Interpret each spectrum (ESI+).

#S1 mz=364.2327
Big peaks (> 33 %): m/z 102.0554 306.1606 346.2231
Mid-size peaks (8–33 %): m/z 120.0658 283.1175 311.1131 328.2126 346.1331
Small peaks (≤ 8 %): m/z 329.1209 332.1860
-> Best ion formula, uncertain: C17H34NO7+. Eluted at 3.3 min.
Assigned peaks: 346.2231 C17H32NO6+ (H2O lost); 328.2126 C17H30NO5+ (2 H2O lost); 120.0658 C4H10NO3+; 102.0554 C4H8NO2+

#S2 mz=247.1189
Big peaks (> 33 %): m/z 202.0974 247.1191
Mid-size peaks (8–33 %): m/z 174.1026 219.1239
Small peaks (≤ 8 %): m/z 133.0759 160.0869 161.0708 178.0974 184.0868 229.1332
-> Likely formula C12H14N4O2 ([M+H]+, ion C12H15N4O2+). Eluted at 3.3 min.
Assigned peaks: 247.1191 precursor; 219.1239 C11H15N4O+ (CO lost); 202.0974 C11H12N3O+ (CH3NO lost); 184.0868 C11H10N3+ (CH5NO2 lost); 178.0974 C9H12N3O+ (C3H3NO lost); 174.1026 C10H12N3+ (C2H3NO2 lost); 161.0708 C9H9N2O+ (C3H6N2O lost); 160.0869 C9H10N3+ (C3H5NO2 lost)

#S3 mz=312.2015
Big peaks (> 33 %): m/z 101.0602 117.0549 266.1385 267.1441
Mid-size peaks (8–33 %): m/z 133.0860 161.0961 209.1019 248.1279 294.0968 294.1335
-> Best ion formula, uncertain: C13H30NO7+. This spectrum alone may not be enough to confirm it. Eluted at 3.4 min.
Structure candidates for C13H26O7 [M+NH4]+, most likely first: 18% COCCOCCOCCOCCOCCC(=O)OC; 82% not listed
Assigned peaks: 209.1019 C8H17O6+; 161.0961 C11H13O+; 133.0860 C6H13O3+; 117.0549 C5H9O3+; 101.0602 C5H9O2+

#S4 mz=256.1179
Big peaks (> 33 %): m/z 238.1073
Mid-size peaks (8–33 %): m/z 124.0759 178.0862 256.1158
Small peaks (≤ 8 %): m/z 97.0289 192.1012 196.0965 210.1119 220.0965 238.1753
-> Likely formula C12H17NO5 ([M+H]+, ion C12H18NO5+). Eluted at 3.4 min.
Structure candidates for C12H17NO5 [M+H]+, most likely first: 23% Rubrobramide, CC(C)CC12NC(=O)C3(O)C(=O)CC(C)(OC13)O2; 4% CCC(C)C12NC(=O)C3(O)C(=O)CC(C)(OC31)O2; 4% COC(=O)CCC1C(=O)NC2(C)OC(=O)CC12C; 69% not listed
Assigned peaks: 256.1158 precursor; 238.1073 C12H16NO4+ (H2O lost); 178.0862 C10H12NO2+ (C2H6O3 lost); 124.0759 C7H10NO+; 97.0289 C5H5O2+

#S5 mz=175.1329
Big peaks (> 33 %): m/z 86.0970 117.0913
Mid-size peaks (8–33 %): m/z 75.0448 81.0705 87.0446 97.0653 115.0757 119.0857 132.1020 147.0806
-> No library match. No confident formula. By mass alone: 132.1020 C6H14NO2+, 117.0913 C6H13O2+, 115.0757 C6H11O2+, 87.0446 C4H7O2+, 75.0448 C3H7O2+. Eluted at 3.4 min.

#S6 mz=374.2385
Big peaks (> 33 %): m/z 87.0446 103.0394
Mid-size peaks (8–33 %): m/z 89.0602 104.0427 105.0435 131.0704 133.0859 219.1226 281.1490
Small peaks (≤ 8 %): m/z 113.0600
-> Best ion formula, uncertain: C15H36NO9+. Eluted at 3.5 min.
Structure candidates for C15H32O9 [M+NH4]+, most likely first: 41% COC(O)COCCOCCOCCOCCOCCOCCO; 59% not listed
Assigned peaks: 133.0859 C6H13O3+; 131.0704 C6H11O3+; 113.0600 C6H9O2+; 103.0394 C4H7O3+; 89.0602 C4H9O2+; 87.0446 C4H7O2+

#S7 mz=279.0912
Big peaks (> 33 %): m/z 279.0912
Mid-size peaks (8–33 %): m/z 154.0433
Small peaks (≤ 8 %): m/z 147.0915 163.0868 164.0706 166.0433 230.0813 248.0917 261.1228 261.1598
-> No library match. No confident formula. By mass alone: 163.0868 C9H11N2O+. Eluted at 3.5 min.

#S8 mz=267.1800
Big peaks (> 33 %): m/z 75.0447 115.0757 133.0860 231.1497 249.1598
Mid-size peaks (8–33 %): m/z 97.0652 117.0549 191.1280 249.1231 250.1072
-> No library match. No confident formula. By mass alone: 133.0860 C6H13O3+, 97.0652 C6H9O+, 75.0447 C3H7O2+. Eluted at 3.5 min.

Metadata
Study organism: Bacillariophyta
Acquired on: Q Exactive
Preparation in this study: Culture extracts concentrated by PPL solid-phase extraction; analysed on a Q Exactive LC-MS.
Extract: PPL solid-phase extraction
Project: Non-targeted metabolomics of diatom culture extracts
Tags: Diatom, Exometabolome, Environmental Metabolomics
